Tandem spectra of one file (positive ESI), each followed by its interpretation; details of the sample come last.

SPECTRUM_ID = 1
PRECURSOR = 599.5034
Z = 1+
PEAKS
91.054 16 C7H7+ | 93.070 15 C7H9+ | 95.085 32 C7H11+ | 97.101 7 C7H13+
105.070 17 C8H9+ | 107.086 9 C8H11+ | 109.101 16 C8H13+ | 119.086 23 C9H11+
121.101 10 C9H13+ | 123.042 22 | 123.117 11 C9H15+ | 131.086 8 C10H11+
133.086 16 | 133.101 16 C10H13+ | 137.057 9 | 145.102 7 C11H13+
161.133 6 C12H17+ | 181.084 13 | 195.100 10 | 203.180 21 C15H23+
209.079 8 | 223.093 9 | 237.110 7 | 239.239 9
267.124 6 | 313.274 100 C19H37O3+ | 367.286 11 C22H39O4+ | 599.500 35 C39H67O4+ (precursor)
//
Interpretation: Ion formula probably C39H67O4+. Class: Glycerolipids. (p = 0.84). RT 15.1 min.

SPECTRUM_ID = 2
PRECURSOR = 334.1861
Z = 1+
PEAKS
95.085 25 C7H11+ | 97.065 61 C6H9O+ | 99.044 48 C5H7O2+ | 101.060 48 C5H9O2+
109.064 25 C7H9O+ | 113.059 45 C6H9O2+ | 115.075 47 C6H11O2+ | 123.081 20 C8H11O+
131.071 35 C6H11O3+ | 169.087 38 C9H13O3+ | 199.014 12 | 199.025 11
215.128 100 C11H19O4+ | 232.084 14 | 241.273 19 | 309.144 12
316.191 17
//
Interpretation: Ion formula probably C15H28NO7+. This spectrum alone may not be enough to confirm it. (p = 0.81). RT 15.2 min.

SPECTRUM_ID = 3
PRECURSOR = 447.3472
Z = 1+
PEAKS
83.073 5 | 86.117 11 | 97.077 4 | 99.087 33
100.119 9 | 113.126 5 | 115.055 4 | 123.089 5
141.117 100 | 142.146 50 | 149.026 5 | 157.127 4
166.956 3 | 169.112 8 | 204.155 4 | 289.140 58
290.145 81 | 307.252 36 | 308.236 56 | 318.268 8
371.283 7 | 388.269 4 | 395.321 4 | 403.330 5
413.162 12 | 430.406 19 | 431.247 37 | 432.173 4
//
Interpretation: Ion formula probably C28H47O4+. This scan alone may not settle the call. Much of the strong signal is not assigned to this ion. RT 15.2 min.

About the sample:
Species: Homo sapiens
Acquired on: LTQ Velos ETD
Preparation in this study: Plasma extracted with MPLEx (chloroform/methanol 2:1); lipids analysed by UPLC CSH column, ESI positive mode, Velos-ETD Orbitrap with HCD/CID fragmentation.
Material: blood plasma
Method: LC-MS/MS lipidomics, positive mode
Project: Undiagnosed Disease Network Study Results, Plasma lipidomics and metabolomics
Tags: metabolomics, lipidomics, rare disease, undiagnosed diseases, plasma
